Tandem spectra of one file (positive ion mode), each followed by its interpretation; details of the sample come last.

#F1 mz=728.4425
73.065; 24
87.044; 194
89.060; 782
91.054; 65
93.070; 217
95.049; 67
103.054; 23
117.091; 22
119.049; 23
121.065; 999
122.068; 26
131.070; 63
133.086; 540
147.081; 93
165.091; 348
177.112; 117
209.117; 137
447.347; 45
[M+NH4]+ of C34H62O15; best candidate, uncertain: OCCOCCOCCOCCOCCOCCOCCOCCOCCOCCOCCOCCOCCOCCOc1ccccc1. Class: Phenol ethers. Confidence 0.64. Eluted at 4.4 min.
Annotated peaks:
  87.044 C4H7O2+
  89.060 C4H9O2+
  91.054 C7H7+
  93.070 C7H9+
  95.049 C6H7O+
  121.065 C8H9O+
  131.070 C6H11O3+
  133.086 C6H13O3+
  147.081 C10H11O+
  165.091 C10H13O2+
  177.112 C8H17O4+
  209.117 C12H17O3+
Chance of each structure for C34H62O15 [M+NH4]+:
  64% OCCOCCOCCOCCOCCOCCOCCOCCOCCOCCOCCOCCOCCOCCOc1ccccc1
  36% something else

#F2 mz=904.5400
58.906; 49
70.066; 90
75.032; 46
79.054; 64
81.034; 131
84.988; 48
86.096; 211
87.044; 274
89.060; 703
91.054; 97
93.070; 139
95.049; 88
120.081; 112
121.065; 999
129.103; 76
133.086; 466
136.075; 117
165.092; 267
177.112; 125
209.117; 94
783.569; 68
Fragments with one fitting formula: 165.092 C10H13O2+, 133.086 C6H13O3+, 129.103 C6H13N2O+, 121.065 C8H9O+, 120.081 C8H10N+, 95.049 C6H7O+, 93.070 C7H9+, 91.054 C7H7+, 89.060 C4H9O2+, 87.044 C4H7O2+, 86.096 C5H12N+, 81.034 C5H5O+, 79.054 C6H7+, 70.066 C4H8N+. Often a marker: 133.086 (polyethylene glycol unit), 89.060 (polyethylene glycol unit), 86.096 (leucine or isoleucine immonium); isomers are possible. Eluted at 4.5 min.

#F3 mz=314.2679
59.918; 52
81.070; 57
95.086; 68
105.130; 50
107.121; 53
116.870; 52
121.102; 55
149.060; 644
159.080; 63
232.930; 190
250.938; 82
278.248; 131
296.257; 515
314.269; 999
Ion formula C18H36NO3+; adduct and structure open. A better scan would help confirm this. Eluted at 4.6 min.

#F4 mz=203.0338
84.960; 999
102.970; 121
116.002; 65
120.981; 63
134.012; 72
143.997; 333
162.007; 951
Likely calcium adduct ion: CaC5H11N2O4+. Confidence 0.66. Eluted at 4.6 min.

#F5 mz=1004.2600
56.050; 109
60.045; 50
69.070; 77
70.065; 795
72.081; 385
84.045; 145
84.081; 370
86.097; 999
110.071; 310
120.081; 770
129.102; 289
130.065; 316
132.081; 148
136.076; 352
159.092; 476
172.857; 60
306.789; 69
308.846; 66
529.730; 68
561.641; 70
Fragments with one fitting formula: 159.092 C10H11N2+, 136.076 C8H10NO+, 132.081 C9H10N+, 130.065 C9H8N+, 129.102 C6H13N2O+, 120.081 C8H10N+, 110.071 C5H8N3+, 86.097 C5H12N+, 84.081 C5H10N+, 84.045 C4H6NO+, 72.081 C4H10N+, 70.065 C4H8N+, 69.070 C5H9+, 56.050 C3H6N+. Often a marker: 159.092 (tryptophan immonium), 136.076 (tyrosine immonium), 130.065 (indole methylene); isomers are possible. Eluted at 4.7 min.

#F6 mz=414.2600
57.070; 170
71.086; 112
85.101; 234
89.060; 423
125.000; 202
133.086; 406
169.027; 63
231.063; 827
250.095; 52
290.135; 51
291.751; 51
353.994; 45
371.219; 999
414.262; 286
Tentative composition C18H41NO7P+. Confidence 0.83. Eluted at 4.7 min.
Annotated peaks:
  57.070 C4H9+
  71.086 C5H11+
  85.101 C6H13+
  89.060 C4H9O2+
  125.000 C2H6O4P+
  133.086 C6H13O3+
  169.027 C4H10O5P+
  231.063 C6H16O7P+ loss of C12H25N
  290.135 C9H25NO7P+ loss of C9H16
  371.219 C16H36O7P+ loss of C2H5N
  414.262 precursor

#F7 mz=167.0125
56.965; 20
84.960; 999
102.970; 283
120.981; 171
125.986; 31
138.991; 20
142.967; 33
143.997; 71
Reads as inorganic or metal-containing ion. Confidence 0.80. Eluted at 4.7 min.

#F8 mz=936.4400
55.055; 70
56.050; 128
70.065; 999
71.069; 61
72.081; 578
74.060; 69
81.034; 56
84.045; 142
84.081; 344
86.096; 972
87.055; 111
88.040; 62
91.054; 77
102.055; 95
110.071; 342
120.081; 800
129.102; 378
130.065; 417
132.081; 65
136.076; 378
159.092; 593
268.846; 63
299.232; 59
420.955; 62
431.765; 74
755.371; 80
Fragments with one fitting formula: 159.092 C10H11N2+, 136.076 C8H10NO+, 132.081 C9H10N+, 130.065 C9H8N+, 129.102 C6H13N2O+, 120.081 C8H10N+, 110.071 C5H8N3+, 102.055 C4H8NO2+, 91.054 C7H7+, 88.040 C3H6NO2+, 87.055 C3H7N2O+, 86.096 C5H12N+, 84.081 C5H10N+, 84.045 C4H6NO+, 81.034 C5H5O+, 74.060 C3H8NO+, 72.081 C4H10N+, 70.065 C4H8N+, 56.050 C3H6N+, 55.055 C4H7+. Often a marker: 159.092 (tryptophan immonium), 136.076 (tyrosine immonium), 130.065 (indole methylene); isomers are possible. Eluted at 4.7 min.

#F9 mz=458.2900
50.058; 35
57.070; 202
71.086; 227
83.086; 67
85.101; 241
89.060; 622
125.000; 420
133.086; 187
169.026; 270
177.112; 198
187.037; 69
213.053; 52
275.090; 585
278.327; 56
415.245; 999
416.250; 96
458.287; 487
Fragments with one fitting formula: 89.060 C4H9O2+, 85.101 C6H13+, 83.086 C6H11+, 71.086 C5H11+, 57.070 C4H9+. Often a marker: 89.060 (polyethylene glycol unit); isomers are possible. Eluted at 4.8 min.

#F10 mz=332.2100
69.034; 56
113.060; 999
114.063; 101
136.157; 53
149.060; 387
Fragments with one fitting formula: 113.060 C6H9O2+, 69.034 C4H5O+. Eluted at 4.8 min.

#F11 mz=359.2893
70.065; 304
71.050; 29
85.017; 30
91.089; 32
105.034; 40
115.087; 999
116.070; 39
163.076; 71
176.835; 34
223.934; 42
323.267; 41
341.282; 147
Likely 3-hydroxytetradecanoyl ornithine, CCCCCCCCCCCC(O)CC(=O)NC(CCCN)C(=O)O or a close isomer (C19H38N2O4, [M+H]+). Class: Carboxylic acids and derivatives. Confidence 0.82. Eluted at 4.8 min.
Annotated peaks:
  70.065 C4H8N+
  105.034 C7H5O+
  115.087 C5H11N2O+
  163.076 C10H11O2+ loss of C9H28N2O2
Chance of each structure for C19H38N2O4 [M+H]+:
  82% 3-hydroxytetradecanoyl ornithine, CCCCCCCCCCCC(O)CC(=O)NC(CCCN)C(=O)O
  18% something else

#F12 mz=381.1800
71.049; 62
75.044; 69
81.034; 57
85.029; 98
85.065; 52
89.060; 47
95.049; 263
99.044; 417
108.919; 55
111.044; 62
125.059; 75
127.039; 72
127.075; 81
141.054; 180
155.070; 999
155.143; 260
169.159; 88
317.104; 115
Formula candidates: C22H25N2O4+, score 0.60. If right, neutral C22H24N2O4, [M+H]+. Assuming C22H25N2O4+: peaks explained: 155.143 C10H19O+, 155.070 C8H11O3+, 141.054 C7H9O3+, 127.075 C7H11O2+, 127.039 C6H7O3+, 125.059 C7H9O2+, 111.044 C6H7O2+, 99.044 C5H7O2+, 95.049 C6H7O+, 85.065 C5H9O+, 85.029 C4H5O2+, 81.034 C5H5O+, 75.044 C3H7O2+, 71.049 C4H7O+. Eluted at 4.9 min.

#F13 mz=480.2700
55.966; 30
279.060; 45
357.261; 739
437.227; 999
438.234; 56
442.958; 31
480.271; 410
Formula candidates: C20H44NNaO8P+, score 0.35. Eluted at 4.9 min.

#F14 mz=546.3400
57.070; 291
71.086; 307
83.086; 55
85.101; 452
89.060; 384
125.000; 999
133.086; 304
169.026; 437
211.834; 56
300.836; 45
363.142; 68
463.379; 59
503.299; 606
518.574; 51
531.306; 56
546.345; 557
Fragments with one fitting formula: 133.086 C6H13O3+, 89.060 C4H9O2+, 85.101 C6H13+, 83.086 C6H11+, 71.086 C5H11+, 57.070 C4H9+. Often a marker: 133.086 (polyethylene glycol unit), 89.060 (polyethylene glycol unit); isomers are possible. Formula candidates: C24H53NO10P+, score 0.42; C29H49NNaO7+, score 0.39. Eluted at 5.0 min.

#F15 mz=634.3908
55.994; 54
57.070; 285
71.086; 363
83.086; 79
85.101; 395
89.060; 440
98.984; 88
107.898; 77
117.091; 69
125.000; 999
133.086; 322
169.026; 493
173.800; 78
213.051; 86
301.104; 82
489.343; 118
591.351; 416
Fragments with one fitting formula: 133.086 C6H13O3+, 117.091 C6H13O2+, 89.060 C4H9O2+, 85.101 C6H13+, 83.086 C6H11+, 71.086 C5H11+, 57.070 C4H9+. Often a marker: 133.086 (polyethylene glycol unit), 89.060 (polyethylene glycol unit); isomers are possible. Formula candidates: C33H57NNaO9+, score 0.29. Eluted at 5.1 min.

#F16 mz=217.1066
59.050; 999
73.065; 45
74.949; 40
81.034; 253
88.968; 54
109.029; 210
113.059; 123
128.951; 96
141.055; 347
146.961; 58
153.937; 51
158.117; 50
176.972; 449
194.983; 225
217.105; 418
Tentative composition C10H17O5+. Confidence 0.64. Eluted at 5.2 min.
Annotated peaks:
  59.050 C3H7O+ loss of C7H10O4
  73.065 C4H9O+ loss of C6H8O4
  81.034 C5H5O+ loss of C5H12O4
  109.029 C6H5O2+ loss of C4H12O3
  113.059 C6H9O2+ loss of C4H8O3
  141.055 C7H9O3+ loss of C3H8O2
  217.105 precursor
Chance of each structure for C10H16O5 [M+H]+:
  25% COC1OC2(CC2O)C2OC(C)(C)OC12
  6% COC1C(C2CO2)OC2OC(C)(C)OC21
  69% something else

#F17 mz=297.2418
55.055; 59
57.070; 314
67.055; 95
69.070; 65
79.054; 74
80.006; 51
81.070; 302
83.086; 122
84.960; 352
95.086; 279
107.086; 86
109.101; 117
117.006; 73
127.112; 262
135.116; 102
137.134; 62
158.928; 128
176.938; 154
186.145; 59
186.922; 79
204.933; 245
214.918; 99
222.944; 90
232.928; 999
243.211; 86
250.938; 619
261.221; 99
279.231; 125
Reads as inorganic or metal-containing ion. Confidence 0.80. Eluted at 5.2 min.

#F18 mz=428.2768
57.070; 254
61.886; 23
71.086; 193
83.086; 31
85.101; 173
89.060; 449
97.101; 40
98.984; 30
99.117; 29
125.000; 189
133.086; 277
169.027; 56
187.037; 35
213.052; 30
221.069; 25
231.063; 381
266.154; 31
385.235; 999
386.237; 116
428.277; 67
Formula candidates: C19H43NO7P+, score 0.68. Assuming C19H43NO7P+: peaks explained: 385.235 C17H38O7P+, 231.063 C6H16O7P+, 169.027 C4H10O5P+, 133.086 C6H13O3+, 125.000 C2H6O4P+, 97.101 C7H13+, 89.060 C4H9O2+, 85.101 C6H13+, 71.086 C5H11+, 57.070 C4H9+. Eluted at 5.3 min.

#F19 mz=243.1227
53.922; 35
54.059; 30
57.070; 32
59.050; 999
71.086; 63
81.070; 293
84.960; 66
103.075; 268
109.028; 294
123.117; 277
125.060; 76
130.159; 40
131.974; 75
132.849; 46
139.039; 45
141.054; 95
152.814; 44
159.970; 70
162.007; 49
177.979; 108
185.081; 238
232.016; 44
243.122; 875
Tentative composition C12H19O5+. Confidence 0.65. Eluted at 5.3 min.
Annotated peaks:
  59.050 C3H7O+ loss of C9H12O4
  71.086 C5H11+ loss of C7H8O5
  81.070 C6H9+ loss of C6H10O5
  103.075 C5H11O2+ loss of C7H8O3
  109.028 C6H5O2+ loss of C6H14O3
  123.117 C9H15+ loss of C3H4O5
  125.060 C7H9O2+ loss of C5H10O3
  139.039 C7H7O3+ loss of C5H12O2
  141.054 C7H9O3+ loss of C5H10O2
  185.081 C9H13O4+ loss of C3H6O
  243.122 precursor

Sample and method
Organism or sample type: Homo sapiens
Mass spectrometer: Q Exactive
Sample: material: saliva; extract: 80% methanol; time: 16:00 h
Data set: SEED - Saliva Dataset
Keywords: saliva, human, SEED
Accession: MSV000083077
